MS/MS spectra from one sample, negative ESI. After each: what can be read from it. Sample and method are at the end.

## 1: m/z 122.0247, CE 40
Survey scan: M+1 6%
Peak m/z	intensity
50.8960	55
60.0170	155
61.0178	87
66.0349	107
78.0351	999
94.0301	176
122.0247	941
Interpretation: Mass differences fit CO to 94.0301, CO2 to 78.0351. Formula candidates: C6H4NO2-, score 0.89. The first would be C6H5NO2 as [M-H]-. Under C6H4NO2-: peaks explained: 94.0301 C5H4NO-, 78.0351 C5H4N-, 66.0349 C4H4N-. RT 24.3 min.

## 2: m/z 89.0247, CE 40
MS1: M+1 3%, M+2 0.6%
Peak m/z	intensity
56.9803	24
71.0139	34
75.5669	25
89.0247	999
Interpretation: Composition C3H5O3-; not identified further. This scan alone may not settle the call. RT 24.4 min.

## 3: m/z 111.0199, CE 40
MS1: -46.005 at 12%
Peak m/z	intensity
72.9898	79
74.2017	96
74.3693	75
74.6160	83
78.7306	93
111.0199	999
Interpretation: Tentative composition C4H3N2O2-. This scan alone may not settle the call. RT 24.4 min.

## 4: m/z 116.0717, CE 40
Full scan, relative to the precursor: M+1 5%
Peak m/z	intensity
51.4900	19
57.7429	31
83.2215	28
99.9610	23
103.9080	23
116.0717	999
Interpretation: Composition C5H10NO2-; not identified further. This scan alone may not settle the call. RT 24.5 min.

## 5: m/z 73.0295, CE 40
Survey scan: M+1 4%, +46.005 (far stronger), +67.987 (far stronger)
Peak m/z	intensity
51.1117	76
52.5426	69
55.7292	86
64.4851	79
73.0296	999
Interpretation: Composition C3H5O2-; not identified further. Possibly formed in the source. RT 24.5 min.

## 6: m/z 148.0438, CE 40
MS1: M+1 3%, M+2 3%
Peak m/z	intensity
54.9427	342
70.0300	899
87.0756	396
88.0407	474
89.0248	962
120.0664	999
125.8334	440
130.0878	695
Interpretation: Tentative composition C5H10NO2S-. This scan alone may not settle the call. Some main peaks are unassigned, so the spectrum may be mixed. RT 24.6 min.

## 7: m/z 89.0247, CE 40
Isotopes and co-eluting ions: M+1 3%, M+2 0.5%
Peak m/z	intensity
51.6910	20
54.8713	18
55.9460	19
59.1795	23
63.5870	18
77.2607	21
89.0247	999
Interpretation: Tentative composition C3H5O3-. This scan alone may not settle the call. RT 24.6 min.

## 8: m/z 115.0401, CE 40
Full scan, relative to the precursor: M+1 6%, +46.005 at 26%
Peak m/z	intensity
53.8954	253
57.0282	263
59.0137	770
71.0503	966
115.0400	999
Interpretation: C5H7O3-; most likely C5H8O3 as [M-H]-. No structure assigned. Estimated probability 0.83. RT 24.6 min.
Ranked candidates for C5H8O3 [M-H]-: 5-oxopentanoate, O=CCCCC(=O)O 30% | 4-hydroxypent-2-enoic acid, CC(O)C=CC(=O)O 12% | 3-Oxopentanoic acid, CCC(=O)CC(=O)O 6% | alpha-Ketoisovaleric acid, CC(C)C(=O)C(=O)O 4% | something else 48%
Peak formulas, by exact mass: 115.0400: C5H7O3- precursor | 71.0503: C4H7O- (CO2 lost) | 59.0137: C2H3O2- (C3H4O lost)

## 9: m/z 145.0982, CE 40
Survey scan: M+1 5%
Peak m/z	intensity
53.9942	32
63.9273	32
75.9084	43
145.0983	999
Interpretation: Tentative composition C6H13N2O2-. RT 24.6 min.

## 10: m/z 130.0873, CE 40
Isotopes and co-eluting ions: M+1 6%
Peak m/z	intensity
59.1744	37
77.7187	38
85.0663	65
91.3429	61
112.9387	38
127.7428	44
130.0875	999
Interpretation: Composition C6H12NO2-; not identified further. This scan alone may not settle the call. RT 24.6 min.

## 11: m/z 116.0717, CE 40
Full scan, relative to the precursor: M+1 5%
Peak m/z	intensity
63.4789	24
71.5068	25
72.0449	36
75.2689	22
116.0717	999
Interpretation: Composition C5H10NO2-; not identified further. This scan alone may not settle the call. RT 24.6 min.

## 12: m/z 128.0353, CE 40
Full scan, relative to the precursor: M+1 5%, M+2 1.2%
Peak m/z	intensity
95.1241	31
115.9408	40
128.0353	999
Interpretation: Tentative composition C5H6NO3-. This scan alone may not settle the call. RT 24.7 min.

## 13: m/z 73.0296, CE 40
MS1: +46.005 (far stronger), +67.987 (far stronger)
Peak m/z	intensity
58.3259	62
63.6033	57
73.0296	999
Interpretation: Composition C3H5O2-; not identified further. Possibly formed in the source. RT 24.7 min.

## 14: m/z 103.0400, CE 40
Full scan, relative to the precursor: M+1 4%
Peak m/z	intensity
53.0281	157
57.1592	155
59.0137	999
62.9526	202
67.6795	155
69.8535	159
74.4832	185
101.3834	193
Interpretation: Composition C4H7O3-; not identified further. Some main peaks are unassigned, so the spectrum may be mixed. RT 24.7 min.

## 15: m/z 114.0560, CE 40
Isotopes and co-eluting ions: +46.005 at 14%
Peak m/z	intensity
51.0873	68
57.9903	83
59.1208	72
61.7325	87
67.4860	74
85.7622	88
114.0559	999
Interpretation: Composition C5H8NO2-; not identified further. This scan alone may not settle the call. RT 24.7 min.

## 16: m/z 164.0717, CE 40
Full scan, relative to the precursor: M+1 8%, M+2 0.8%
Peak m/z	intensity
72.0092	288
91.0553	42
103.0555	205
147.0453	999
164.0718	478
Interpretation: Likely Phenylalanine, NC(Cc1ccccc1)C(=O)O (C9H11NO2, [M-H]-). Class: Carboxylic acids and derivatives. Estimated probability 0.75. RT 24.7 min.
Ranked candidates for C9H11NO2 [M-H]-: Phenylalanine, NC(Cc1ccccc1)C(=O)O 75% | something else 25%
Peak formulas, by exact mass: 164.0718: C9H10NO2- precursor | 147.0453: C9H7O2- (NH3 lost) | 103.0555: C8H7- (CH3NO2 lost) | 91.0553: C7H7- (C2H3NO2 lost) | 72.0092: C2H2NO2- (C7H8 lost)

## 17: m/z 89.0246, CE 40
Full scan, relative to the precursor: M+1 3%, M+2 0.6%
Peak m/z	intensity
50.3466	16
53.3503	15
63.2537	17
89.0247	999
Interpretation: Tentative composition C3H5O3-. This scan alone may not settle the call. RT 24.8 min.

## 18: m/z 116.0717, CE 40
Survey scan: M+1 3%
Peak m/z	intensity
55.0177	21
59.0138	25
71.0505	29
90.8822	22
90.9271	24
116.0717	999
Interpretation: Composition C5H10NO2-; not identified further. RT 24.8 min.

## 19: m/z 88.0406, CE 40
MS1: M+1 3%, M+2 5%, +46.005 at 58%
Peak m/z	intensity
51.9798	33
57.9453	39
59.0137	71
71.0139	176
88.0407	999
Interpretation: Tentatively beta-Alanine, NCCC(=O)O or a related isomer (C3H7NO2, [M-H]-). Estimated probability 0.50. RT 24.8 min.
Ranked candidates for C3H7NO2 [M-H]-: Alanine, CC(N)C(=O)O 30% | beta-Alanine, NCCC(=O)O 25% | Lactamide, CC(O)C(N)=O 4% | something else 41%
Peak formulas, by exact mass: 88.0407: C3H6NO2- precursor | 71.0139: C3H3O2- (NH3 lost) | 59.0137: C2H3O2- (CH3N lost)

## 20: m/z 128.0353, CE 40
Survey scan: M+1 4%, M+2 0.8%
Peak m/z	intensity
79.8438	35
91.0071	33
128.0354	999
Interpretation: Tentative composition C5H6NO3-. This scan alone may not settle the call. RT 24.9 min.

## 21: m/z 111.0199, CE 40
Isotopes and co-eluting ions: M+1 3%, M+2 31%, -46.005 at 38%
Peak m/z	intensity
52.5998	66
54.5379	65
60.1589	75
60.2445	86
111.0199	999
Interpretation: Composition C4H3N2O2-; not identified further. This scan alone may not settle the call. RT 24.9 min.

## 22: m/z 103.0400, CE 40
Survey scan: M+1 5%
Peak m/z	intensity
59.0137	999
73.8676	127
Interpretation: Composition C4H7O3-; not identified further. This scan alone may not settle the call. Estimated probability 0.98. RT 24.9 min.
Peak formulas, by exact mass: 59.0137: C2H3O2- (C2H4O lost)

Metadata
Organism: Mus musculus
MS platform: Thermo Q Exactive Orbitrap
Material: T cells
Extract: 80% methanol
Sample metadata: chromatography: HILIC; XBridge Amide (100 x 4.6mm,3.5um)
